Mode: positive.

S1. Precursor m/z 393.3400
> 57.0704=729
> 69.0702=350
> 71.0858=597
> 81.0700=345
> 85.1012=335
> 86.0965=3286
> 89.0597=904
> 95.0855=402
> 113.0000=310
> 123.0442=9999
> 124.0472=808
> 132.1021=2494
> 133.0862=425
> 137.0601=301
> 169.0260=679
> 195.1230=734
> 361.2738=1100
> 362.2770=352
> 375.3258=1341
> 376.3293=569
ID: Low-mass fragments fit 89.0597 C4H9O2+, 86.0965 C5H12N+, 71.0858 C5H11+, 57.0704 C4H9+. Often a marker: 86.0965 (leucine or isoleucine immonium); isomers are possible. It comes off at 341 s.

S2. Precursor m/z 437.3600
> 55.0547=870 C4H7+
> 57.0704=2531 C4H9+
> 67.0545=597 C5H7+
> 69.0702=2697 C5H9+
> 71.0858=2510 C5H11+
> 81.0700=1230 C6H9+
> 83.0856=1675 C6H11+
> 85.1012=1589 C6H13+
> 89.0597=5541
> 95.0855=1977 C7H11+
> 97.1012=1666 C7H13+
> 105.0699=574 C8H9+
> 107.0867=832 C8H11+
> 109.1013=1192 C8H13+
> 111.1170=643 C8H15+
> 119.0858=692 C9H11+
> 121.1013=834 C9H13+
> 123.0442=9999 C7H7O2+
> 123.1183=611 C9H15+
> 124.0491=869
> 133.0861=4025
> 135.1187=635
> 137.0600=1766 C8H9O2+
> 149.0598=1185 C9H9O2+
> 149.0963=641 C10H13O+
> 149.1327=671 C11H17+
> 163.0752=1916 C10H11O2+
> 165.0910=1658 C10H13O2+
> 177.0911=556 C11H13O2+
> 177.1146=685
> 177.1639=642 C13H21+
> 239.1488=3183
> 401.3418=1360 C27H45O2+
> 419.3521=2658 C27H47O3+
> 420.3551=1041
> 421.3537=1119
ID: Ion formula probably C27H49O4+. Another ion of the same compound would help confirm this. It comes off at 334 s.

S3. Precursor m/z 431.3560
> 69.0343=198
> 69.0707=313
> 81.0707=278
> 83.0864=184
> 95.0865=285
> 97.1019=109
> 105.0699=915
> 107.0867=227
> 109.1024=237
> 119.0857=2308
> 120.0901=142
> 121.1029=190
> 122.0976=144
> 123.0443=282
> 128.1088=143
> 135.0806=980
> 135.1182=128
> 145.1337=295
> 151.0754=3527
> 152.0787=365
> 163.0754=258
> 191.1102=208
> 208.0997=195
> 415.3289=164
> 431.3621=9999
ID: Low-mass fragments fit 119.0857 C9H11+, 109.1024 C8H13+, 107.0867 C8H11+, 105.0699 C8H9+, 95.0865 C7H11+, 83.0864 C6H11+, 81.0707 C6H9+, 69.0707 C5H9+. Formula candidates: C25H51O3S+ 0.21. It comes off at 340 s.

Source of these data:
Organism or sample type: Mus musculus
Acquired on: Q Exactive
Method: RPLC positive mode Q Exactive
Health: healthy
Time: age 10 weeks
Treatment: air (control)
Medium: high-fat diet
Genotype: Ldlr knockout
Material: feces
Data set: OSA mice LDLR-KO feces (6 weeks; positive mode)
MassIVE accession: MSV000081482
